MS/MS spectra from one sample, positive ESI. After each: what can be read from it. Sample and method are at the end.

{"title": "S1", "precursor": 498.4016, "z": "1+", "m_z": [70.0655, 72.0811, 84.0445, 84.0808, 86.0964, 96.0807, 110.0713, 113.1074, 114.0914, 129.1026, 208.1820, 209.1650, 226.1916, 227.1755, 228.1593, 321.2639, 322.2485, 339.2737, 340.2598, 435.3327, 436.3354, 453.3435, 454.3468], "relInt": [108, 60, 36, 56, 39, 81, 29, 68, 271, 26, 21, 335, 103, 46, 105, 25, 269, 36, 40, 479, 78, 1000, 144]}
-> Tentative formulas, best first: C26H52N5O4+ (88% of fragment height). Losses from the precursor: C2H7N to 453.3435. Fragments with one fitting formula: 114.0914 C6H12NO+, 113.1074 C6H13N2+, 96.0807 C6H10N+, 84.0808 C5H10N+, 72.0811 C4H10N+, 70.0655 C4H8N+. Observed at 2.9 min.

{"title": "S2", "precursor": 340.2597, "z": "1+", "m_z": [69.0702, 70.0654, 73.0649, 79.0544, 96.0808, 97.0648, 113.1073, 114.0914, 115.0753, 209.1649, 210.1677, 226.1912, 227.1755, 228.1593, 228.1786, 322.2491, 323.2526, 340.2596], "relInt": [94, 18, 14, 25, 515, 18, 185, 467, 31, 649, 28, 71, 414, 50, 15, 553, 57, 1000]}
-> Tentatively O=C1CCCCCNC(=O)CCCCCNC(=O)CCCCCN1 or a related isomer (C18H33N3O3, [M+H]+). Class: Lactams. Observed at 2.9 min.
Peak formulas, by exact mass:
- m/z 69.0702 C5H9+
- m/z 96.0808 C6H10N+
- m/z 113.1073 C6H13N2+
- m/z 114.0914 C6H12NO+
- m/z 115.0753 C6H11O2+
- m/z 209.1649 C12H21N2O+
- m/z 226.1912 C12H24N3O+
- m/z 227.1755 C12H23N2O2+
- m/z 228.1593 C12H22NO3+
- m/z 322.2491 C18H32N3O2+ (H2O lost)
- m/z 340.2596 precursor
Candidates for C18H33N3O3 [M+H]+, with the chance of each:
- O=C1CCCCCNC(=O)CCCCCNC(=O)CCCCCN1 (45%)
- none of these (55%)

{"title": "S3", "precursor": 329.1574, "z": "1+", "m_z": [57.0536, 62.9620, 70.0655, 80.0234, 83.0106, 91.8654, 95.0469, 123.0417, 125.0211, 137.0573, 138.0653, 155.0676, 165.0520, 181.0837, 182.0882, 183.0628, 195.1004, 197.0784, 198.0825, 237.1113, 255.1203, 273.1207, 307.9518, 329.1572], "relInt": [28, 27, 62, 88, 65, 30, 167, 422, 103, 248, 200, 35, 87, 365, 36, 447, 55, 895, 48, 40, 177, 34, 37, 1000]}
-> Ion C14H26NaO7+, likely [M+Na]+ of C14H26O7; structure open. Observed at 3.0 min.
Peak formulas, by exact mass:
- m/z 83.0106 C2H4NaO2+
- m/z 95.0469 C4H8NaO+
- m/z 123.0417 C5H8NaO2+
- m/z 125.0211 C4H6NaO3+
- m/z 137.0573 C6H10NaO2+
- m/z 165.0520 C7H10NaO3+
- m/z 181.0837 C8H14NaO3+
- m/z 183.0628 C7H12NaO4+
- m/z 197.0784 C8H14NaO4+
- m/z 255.1203 C11H20NaO5+ (C3H6O2 lost)
- m/z 329.1572 precursor

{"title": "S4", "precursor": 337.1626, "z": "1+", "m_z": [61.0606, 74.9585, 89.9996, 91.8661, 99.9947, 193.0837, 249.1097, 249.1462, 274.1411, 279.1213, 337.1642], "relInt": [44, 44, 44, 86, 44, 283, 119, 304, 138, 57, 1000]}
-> Tentative formulas, best first: C16H26NaO6+ (64% of fragment height). Observed at 3.2 min.

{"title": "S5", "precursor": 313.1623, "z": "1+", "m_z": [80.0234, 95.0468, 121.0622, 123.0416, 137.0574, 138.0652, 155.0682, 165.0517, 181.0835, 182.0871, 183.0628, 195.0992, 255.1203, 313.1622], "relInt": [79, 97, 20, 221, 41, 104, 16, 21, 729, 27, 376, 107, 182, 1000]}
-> Ion C14H26NaO6+, likely [M+Na]+ of C14H26O6; structure open. Observed at 2.9 min.
Peak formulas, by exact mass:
- m/z 95.0468 C4H8NaO+
- m/z 123.0416 C5H8NaO2+
- m/z 137.0574 C6H10NaO2+
- m/z 181.0835 C8H14NaO3+
- m/z 183.0628 C7H12NaO4+
- m/z 195.0992 C9H16NaO3+
- m/z 255.1203 C11H20NaO5+ (C3H6O lost)
- m/z 313.1622 precursor

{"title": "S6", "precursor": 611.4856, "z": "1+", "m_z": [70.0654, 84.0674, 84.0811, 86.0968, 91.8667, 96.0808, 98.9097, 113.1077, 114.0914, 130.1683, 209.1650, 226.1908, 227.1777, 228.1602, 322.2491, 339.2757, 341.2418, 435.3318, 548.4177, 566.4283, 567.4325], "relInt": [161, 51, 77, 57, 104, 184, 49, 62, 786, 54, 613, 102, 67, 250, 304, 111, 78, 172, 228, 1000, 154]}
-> Tentative formulas, best first: C32H63N6O5+ (78% of fragment height). Losses from the precursor: C2H7N to 566.4283. Fragments with one fitting formula: 114.0914 C6H12NO+, 113.1077 C6H13N2+, 96.0808 C6H10N+, 86.0968 C5H12N+, 84.0811 C5H10N+, 70.0654 C4H8N+. Possible markers: 70.0654 (proline immonium). Observed at 3.2 min.

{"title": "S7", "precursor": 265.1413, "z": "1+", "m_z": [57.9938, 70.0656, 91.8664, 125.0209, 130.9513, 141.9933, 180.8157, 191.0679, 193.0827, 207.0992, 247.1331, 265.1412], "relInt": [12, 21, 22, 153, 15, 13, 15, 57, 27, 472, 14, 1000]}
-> Ion formula probably C13H22NaO4+. Observed at 3.0 min.
Peak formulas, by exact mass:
- m/z 125.0209 C4H6NaO3+
- m/z 191.0679 C9H12NaO3+ (C4H10O lost)
- m/z 207.0992 C10H16NaO3+ (C3H6O lost)
- m/z 265.1412 precursor

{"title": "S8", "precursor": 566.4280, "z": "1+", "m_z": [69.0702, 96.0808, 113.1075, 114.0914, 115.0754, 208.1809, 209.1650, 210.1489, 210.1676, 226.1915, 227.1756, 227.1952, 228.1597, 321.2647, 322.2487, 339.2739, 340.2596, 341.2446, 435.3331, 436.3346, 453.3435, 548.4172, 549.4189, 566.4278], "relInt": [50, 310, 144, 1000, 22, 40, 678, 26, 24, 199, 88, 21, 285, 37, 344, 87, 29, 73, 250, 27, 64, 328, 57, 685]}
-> Ion formula probably C30H56N5O5+. Observed at 3.2 min.
Peak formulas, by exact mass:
- m/z 69.0702 C5H9+
- m/z 96.0808 C6H10N+
- m/z 113.1075 C6H13N2+
- m/z 114.0914 C6H12NO+
- m/z 209.1650 C12H21N2O+
- m/z 226.1915 C12H24N3O+
- m/z 227.1756 C12H23N2O2+
- m/z 228.1597 C12H22NO3+
- m/z 322.2487 C18H32N3O2+
- m/z 341.2446 C18H33N2O4+
- m/z 435.3331 C24H43N4O3+
- m/z 453.3435 C24H45N4O4+
- m/z 548.4172 C30H54N5O4+ (H2O lost)
- m/z 566.4278 precursor

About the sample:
Species: Pseudomonas psychrophila
MS platform: Q Exactive
Preparation in this study: Bacterial SPE extracts; C18 reversed-phase UHPLC, Thermo Q Exactive, positive polarity LC-MS/MS.
Method: C18 RP, positive, Q Exactive
Study: Pseudomonas psychrophila strain JB418 W and M
MassIVE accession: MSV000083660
